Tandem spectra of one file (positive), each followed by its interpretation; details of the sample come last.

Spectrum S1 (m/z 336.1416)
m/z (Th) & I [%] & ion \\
79.0548 & 8 & C6H7+ \\
91.0544 & 28 & C7H7+ \\
126.1283 & 7 & C8H16N+ \\
164.0713 & 14 & C9H10NO2+ \\
182.0814 & 14 & C9H12NO3+ \\
210.1131 & 9 & C11H16NO3+ \\
221.8214 & 7 &  \\
317.1770 & 10 &  \\
318.1297 & 10 &  \\
319.7951 & 8 &  \\
336.1419 & 100 & C15H23NNaO6+ precursor \\
Annotation: Ion C15H23NNaO6+, likely [M+Na]+ of C15H23NO6; structure open. A better scan would help confirm this. (p = 0.87). Retention time: 198 s.

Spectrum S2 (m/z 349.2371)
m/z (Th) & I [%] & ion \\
95.0857 & 24 & C7H11+ \\
105.0698 & 16 & C8H9+ \\
107.0855 & 22 & C8H11+ \\
119.0856 & 8 & C9H11+ \\
121.1011 & 9 & C9H13+ \\
131.0853 & 18 & C10H11+ \\
133.1013 & 20 & C10H13+ \\
135.1168 & 17 & C10H15+ \\
145.1011 & 22 & C11H13+ \\
147.1172 & 11 & C11H15+ \\
149.0963 & 7 & C10H13O+ \\
157.1016 & 17 & C12H13+ \\
159.1167 & 10 & C12H15+ \\
161.1327 & 8 & C12H17+ \\
171.1169 & 9 & C13H15+ \\
175.1117 & 9 & C12H15O+ \\
185.1329 & 8 & C14H17+ \\
225.1631 & 10 &  \\
243.1744 & 9 & C17H23O+ \\
267.2095 & 8 &  \\
277.1952 & 8 & C21H25+ loss of H8O4 \\
285.1840 & 20 & C19H25O2+ loss of C2H8O2 \\
303.1951 & 10 & C19H27O3+ loss of C2H6O \\
313.1812 & 7 &  \\
313.2160 & 28 & C21H29O2+ loss of 2 H2O \\
331.1893 & 20 &  \\
331.2266 & 16 & C21H31O3+ loss of H2O \\
349.2375 & 100 & C21H33O4+ precursor \\
Annotation: [M+H]+ of C21H32O4; best candidate, uncertain: Alfadolone, CC12CC(=O)C3C(CCC4CC(O)CCC43C)C1CCC2C(=O)CO. (p = 0.61). Retention time: 215 s.
Structure candidates, most likely first: Alfadolone, CC12CC(=O)C3C(CCC4CC(O)CCC43C)C1CCC2C(=O)CO as [M+H]+ 0.61; CC(=O)C1(O)CCC2C3CCC4CC(O)CCC4(C)C3C(=O)CC21C as [M+H]+ 0.10; CC12CCC(O)CC1CCC1C2C(O)CC2(C)C1CCC2(O)C(=O)CO as [M+H-H2O]+ 0.09; CC12CCCC=C1CCC1C2C(O)CC2(C)C1CCC2(O)C(=O)CO as [M+H]+ 0.07; 17alpha,21-Dihydroxypregnenolone, CC12CCC(O)CC1=CCC1C2CCC2(C)C1CCC2(O)C(=O)CO as [M+H]+ 0.05; other 0.08

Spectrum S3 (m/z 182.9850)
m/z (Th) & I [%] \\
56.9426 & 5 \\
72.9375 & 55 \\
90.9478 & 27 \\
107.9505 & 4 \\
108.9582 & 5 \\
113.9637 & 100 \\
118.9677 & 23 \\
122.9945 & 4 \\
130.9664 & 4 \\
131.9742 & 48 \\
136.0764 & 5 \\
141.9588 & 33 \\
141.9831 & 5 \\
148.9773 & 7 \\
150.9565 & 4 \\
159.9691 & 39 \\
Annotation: Likely inorganic or metal-containing ion. (p = 0.80). Retention time: 216 s.

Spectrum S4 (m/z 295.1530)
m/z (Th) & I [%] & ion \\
90.9765 & 5 &  \\
93.1005 & 3 &  \\
105.0697 & 5 & C8H9+ \\
119.0854 & 4 &  \\
135.0813 & 3 &  \\
143.0858 & 6 & C11H11+ \\
145.1015 & 5 & C11H13+ \\
159.1172 & 7 & C12H15+ \\
161.1322 & 5 & C12H17+ \\
171.1167 & 7 & C13H15+ \\
173.0966 & 7 & C12H13O+ \\
175.0759 & 6 & C11H11O2+ \\
175.1121 & 18 & C12H15O+ \\
185.1320 & 25 & C14H17+ \\
189.1272 & 8 & C13H17O+ \\
195.1166 & 8 & C15H15+ \\
203.1430 & 30 & C14H19O+ loss of C2H4O4 \\
213.1275 & 24 & C15H17O+ loss of CH6O4 \\
221.9163 & 3 &  \\
231.1380 & 100 & C15H19O2+ loss of CH2O2 + H2O \\
232.1409 & 6 &  \\
249.1480 & 21 & C15H21O3+ loss of CH2O2 \\
259.1330 & 8 & C16H19O3+ loss of 2 H2O \\
277.1453 & 4 &  \\
295.1519 & 32 & C16H23O5+ precursor \\
Annotation: Ion C16H23O5+, likely [M+H]+ of C16H22O5; structure open. A better scan would help confirm this. (p = 0.79). Retention time: 212 s.
Structure candidates for C16H22O5 [M+H]+, most likely first: CC1=C(C=O)OC2OC3(C)CCC4C(C)CCC1C24OO3 0.21; CC=C1C(=O)OC2OC3(C)CCC4C(C)CCC1C24OO3 0.06; CC1CCC2C(C)C(=O)OC3OC4(C)CCC1C32C(=O)O4 0.05; CC1=C2CC(O)C(C)(O)C2C(C)C2C(C)C(=O)OC2C1=O 0.04; other 0.64

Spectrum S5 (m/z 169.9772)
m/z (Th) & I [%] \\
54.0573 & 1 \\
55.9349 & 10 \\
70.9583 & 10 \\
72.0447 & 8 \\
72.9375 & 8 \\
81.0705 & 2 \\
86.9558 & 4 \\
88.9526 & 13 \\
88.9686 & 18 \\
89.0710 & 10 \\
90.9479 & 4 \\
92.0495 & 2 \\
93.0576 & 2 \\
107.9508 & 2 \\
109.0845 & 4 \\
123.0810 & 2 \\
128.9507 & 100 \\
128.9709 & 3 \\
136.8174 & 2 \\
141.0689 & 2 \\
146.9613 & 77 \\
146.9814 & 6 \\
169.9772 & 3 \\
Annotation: Likely inorganic or metal-containing ion. (p = 0.80). Retention time: 208 s.

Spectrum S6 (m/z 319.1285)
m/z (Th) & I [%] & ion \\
124.0758 & 5 & C7H10NO+ \\
134.0594 & 4 &  \\
135.0676 & 1 &  \\
136.0757 & 2 &  \\
148.0757 & 92 & C9H10NO+ \\
149.0825 & 2 &  \\
166.0863 & 100 & C9H12NO2+ \\
167.0897 & 6 &  \\
176.0706 & 5 & C10H10NO2+ \\
186.0908 & 2 &  \\
188.0709 & 5 & C11H10NO2+ \\
194.0812 & 57 & C10H12NO3+ \\
195.0852 & 2 &  \\
214.0862 & 7 & C13H12NO2+ \\
228.1022 & 3 &  \\
231.1497 & 6 & C14H19N2O+ loss of C2O4 \\
256.0966 & 23 & C15H14NO3+ loss of CH5NO2 \\
259.1448 & 2 &  \\
273.1598 & 24 &  \\
274.1621 & 2 &  \\
284.0924 & 3 &  \\
291.1700 & 2 &  \\
301.1540 & 9 &  \\
302.1022 & 12 & C16H16NO5+ loss of NH3 \\
Annotation: Tentative composition C16H19N2O5+. (p = 0.59). Retention time: 209 s.

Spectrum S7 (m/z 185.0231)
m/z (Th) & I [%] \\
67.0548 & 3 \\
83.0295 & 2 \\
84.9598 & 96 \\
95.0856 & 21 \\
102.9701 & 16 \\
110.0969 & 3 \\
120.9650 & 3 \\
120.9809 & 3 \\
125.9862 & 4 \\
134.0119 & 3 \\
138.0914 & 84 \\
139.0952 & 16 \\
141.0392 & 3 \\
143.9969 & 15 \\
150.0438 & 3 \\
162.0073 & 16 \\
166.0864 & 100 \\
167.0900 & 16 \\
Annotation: Not annotated. Retention time: 200 s.

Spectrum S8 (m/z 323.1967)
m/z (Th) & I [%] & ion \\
95.0857 & 3 &  \\
108.0809 & 72 & C7H10N+ \\
150.0914 & 5 & C9H12NO+ \\
156.1017 & 8 & C8H14NO2+ \\
166.0865 & 7 & C9H12NO2+ \\
168.1021 & 100 & C9H14NO2+ \\
169.1054 & 3 &  \\
180.1016 & 25 & C10H14NO2+ \\
200.8116 & 4 &  \\
249.7328 & 4 &  \\
281.8323 & 4 &  \\
310.7532 & 4 &  \\
Annotation: Tentative composition C17H27N2O4+. (p = 0.64). Retention time: 207 s.

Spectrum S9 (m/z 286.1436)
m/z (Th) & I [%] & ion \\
107.0497 & 34 & C7H7O+ hydroxybenzyl \\
121.0647 & 100 & C8H9O+ \\
138.0918 & 36 & C8H12NO+ \\
211.0590 & 7 &  \\
Annotation: [M+H]+ of C17H19NO3, probably 3-(4-hydroxyphenyl)-N-[2-(4-hydroxyphenyl)ethyl]propanamide, O=C(CCc1ccc(O)cc1)NCCc1ccc(O)cc1. Likely class: Phenols. (p = 0.72). Retention time: 198 s.
Structure candidates for C17H19NO3 [M+H]+, most likely first: 3-(4-hydroxyphenyl)-N-[2-(4-hydroxyphenyl)ethyl]propanamide, O=C(CCc1ccc(O)cc1)NCCc1ccc(O)cc1 0.72; other 0.28

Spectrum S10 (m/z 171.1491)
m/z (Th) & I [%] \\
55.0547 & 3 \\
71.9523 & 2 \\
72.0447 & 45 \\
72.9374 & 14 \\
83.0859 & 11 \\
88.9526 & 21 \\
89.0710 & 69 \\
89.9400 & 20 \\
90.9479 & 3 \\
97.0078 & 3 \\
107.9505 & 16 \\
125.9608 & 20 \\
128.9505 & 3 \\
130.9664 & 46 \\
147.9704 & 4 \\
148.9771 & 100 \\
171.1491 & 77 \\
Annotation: Tentative composition C9H19N2O+. Much of the strong signal is not assigned to this ion. Retention time: 205 s.

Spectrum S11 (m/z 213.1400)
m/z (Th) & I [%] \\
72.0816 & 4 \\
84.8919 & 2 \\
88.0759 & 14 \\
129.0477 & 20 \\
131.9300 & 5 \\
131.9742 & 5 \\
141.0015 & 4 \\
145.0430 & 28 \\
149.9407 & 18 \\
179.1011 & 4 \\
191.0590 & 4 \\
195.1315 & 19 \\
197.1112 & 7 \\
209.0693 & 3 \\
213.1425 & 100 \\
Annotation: Unknown. Retention time: 215 s.

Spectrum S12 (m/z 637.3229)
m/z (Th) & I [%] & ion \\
271.1441 & 5 & C16H19N2O2+ \\
296.0642 & 3 &  \\
329.1476 & 3 &  \\
343.1656 & 31 & C19H23N2O4+ \\
344.1731 & 100 & C19H24N2O4+• \\
345.1773 & 11 &  \\
441.7080 & 3 &  \\
469.2595 & 5 &  \\
512.2339 & 4 &  \\
Annotation: Ion C34H45N4O8+, likely [2M+H]+ of C17H22N2O4; structure open. This ion alone may not settle the call. (p = 0.83). Retention time: 213 s.

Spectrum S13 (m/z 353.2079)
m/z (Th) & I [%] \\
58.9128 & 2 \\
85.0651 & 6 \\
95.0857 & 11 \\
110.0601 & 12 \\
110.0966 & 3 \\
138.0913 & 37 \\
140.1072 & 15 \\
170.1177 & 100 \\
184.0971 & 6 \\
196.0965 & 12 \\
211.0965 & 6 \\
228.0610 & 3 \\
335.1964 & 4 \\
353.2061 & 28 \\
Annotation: Tentative formulas, best first: C18H29N2O5+ (score 0.67, explains 93%). The first would be C18H28N2O5 as [M+H]+. If C18H29N2O5+: main product ions: 335.1964 C18H27N2O4+, 211.0965 C11H15O4+, 196.0965 C10H14NO3+, 184.0971 C9H14NO3+, 170.1177 C9H16NO2+, 140.1072 C8H14NO+, 138.0913 C8H12NO+, 110.0601 C6H8NO+, 95.0857 C7H11+, 85.0651 C5H9O+. Retention time: 200 s.

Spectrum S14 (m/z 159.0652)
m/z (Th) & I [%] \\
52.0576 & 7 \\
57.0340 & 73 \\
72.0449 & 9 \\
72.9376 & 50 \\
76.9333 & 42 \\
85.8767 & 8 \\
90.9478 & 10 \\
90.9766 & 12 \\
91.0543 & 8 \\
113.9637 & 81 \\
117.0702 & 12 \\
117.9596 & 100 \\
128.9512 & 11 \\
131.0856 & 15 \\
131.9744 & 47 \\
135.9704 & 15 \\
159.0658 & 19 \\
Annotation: Tentative composition C7H11O4+. A better scan would help confirm this. Much of the strong signal is not assigned to this ion. Retention time: 203 s.

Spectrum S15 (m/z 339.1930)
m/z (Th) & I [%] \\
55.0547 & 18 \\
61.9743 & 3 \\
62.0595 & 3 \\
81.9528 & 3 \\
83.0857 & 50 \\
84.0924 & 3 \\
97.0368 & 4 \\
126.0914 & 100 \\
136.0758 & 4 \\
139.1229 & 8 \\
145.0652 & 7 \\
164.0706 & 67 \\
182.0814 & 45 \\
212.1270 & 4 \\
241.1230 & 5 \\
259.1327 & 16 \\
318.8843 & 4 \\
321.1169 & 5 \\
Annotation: Tentative composition C20H28NaO3+. This ion alone may not settle the call. Much of the strong signal is not assigned to this ion. Retention time: 207 s.

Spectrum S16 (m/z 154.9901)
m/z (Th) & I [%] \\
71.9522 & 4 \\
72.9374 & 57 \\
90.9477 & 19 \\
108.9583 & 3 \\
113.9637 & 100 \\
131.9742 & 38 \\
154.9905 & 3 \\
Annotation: Likely inorganic or metal-containing ion. (p = 0.80). Retention time: 198 s.

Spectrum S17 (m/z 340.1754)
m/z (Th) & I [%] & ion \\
55.0547 & 19 & C4H7+ \\
65.0508 & 2 &  \\
83.0857 & 37 & C6H11+ \\
126.0913 & 100 & C7H12NO+ \\
127.0950 & 4 &  \\
162.2037 & 2 &  \\
164.0706 & 21 & C9H10NO2+ \\
172.9715 & 2 &  \\
182.0819 & 8 & C9H12NO3+ \\
210.0836 & 2 &  \\
212.1291 & 9 & C11H18NO3+ \\
213.1356 & 2 &  \\
340.1765 & 15 & C17H26NO6+ precursor \\
Annotation: Tentative composition C17H26NO6+. A better scan would help confirm this. (p = 0.83). Retention time: 207 s.

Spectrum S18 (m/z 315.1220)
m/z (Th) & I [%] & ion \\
105.0699 & 5 & C8H9+ \\
107.0492 & 13 & C7H7O+ \\
121.0649 & 2 &  \\
123.0440 & 12 & C7H7O2+ \\
133.0648 & 100 & C9H9O+ \\
134.0680 & 5 &  \\
145.0651 & 6 & C10H9O+ \\
147.0802 & 1 &  \\
149.0598 & 5 & C9H9O2+ \\
161.0596 & 2 &  \\
163.1121 & 1 &  \\
165.0549 & 9 & C9H9O3+ \\
175.0753 & 2 &  \\
177.0544 & 1 &  \\
203.0702 & 2 &  \\
251.1071 & 2 &  \\
261.0909 & 3 &  \\
264.0780 & 2 &  \\
279.1010 & 11 & C18H15O3+ loss of 2 H2O \\
280.1040 & 2 &  \\
297.1117 & 16 & C18H17O4+ loss of H2O \\
298.1157 & 2 &  \\
315.1218 & 4 & C18H19O5+ precursor \\
Annotation: Tentatively 6-Hydroxyenterolactone, O=C1OCC(Cc2cccc(O)c2)C1Cc1cc(O)ccc1O or a related isomer (C18H18O5, [M+H]+). Likely class: Furanoid lignans. (p = 0.52). Retention time: 215 s.
Structure candidates for C18H18O5 [M+H]+, most likely first: 5-Hydroxyenterolactone, O=C1OCC(Cc2cccc(O)c2)C1Cc1cc(O)cc(O)c1 0.26; 4'-Hydroxyenterolactone, O=C1OCC(Cc2ccc(O)c(O)c2)C1Cc1cccc(O)c1 0.10; 4-Hydroxyenterolactone, O=C1OCC(Cc2cccc(O)c2)C1Cc1ccc(O)c(O)c1 0.08; 6'-Hydroxyenterolactone, O=C1OCC(Cc2cc(O)ccc2O)C1Cc1cccc(O)c1 0.04; 6-Hydroxyenterolactone, O=C1OCC(Cc2cccc(O)c2)C1Cc1cc(O)ccc1O 0.04; other 0.48

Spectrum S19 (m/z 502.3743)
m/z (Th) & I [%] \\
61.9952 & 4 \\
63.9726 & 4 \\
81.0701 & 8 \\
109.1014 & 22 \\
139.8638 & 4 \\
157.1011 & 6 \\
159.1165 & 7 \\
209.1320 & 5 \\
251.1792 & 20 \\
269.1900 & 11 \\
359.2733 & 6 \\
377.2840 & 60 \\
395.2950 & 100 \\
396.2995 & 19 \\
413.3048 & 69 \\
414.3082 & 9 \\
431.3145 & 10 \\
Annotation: Ion C27H52NO7+, likely [M+NH4]+ of C27H48O7; structure open. Much of the strong signal is not assigned to this ion. Retention time: 202 s.

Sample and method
Species: Rattus norvegicus
Acquired on: Q Exactive
Preparation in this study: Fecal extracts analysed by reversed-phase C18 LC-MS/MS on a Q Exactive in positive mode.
Sample: setting: normal light-dark cycle; material: feces; treatment: control diet
Dataset: ONR Primary - Rat - fecal
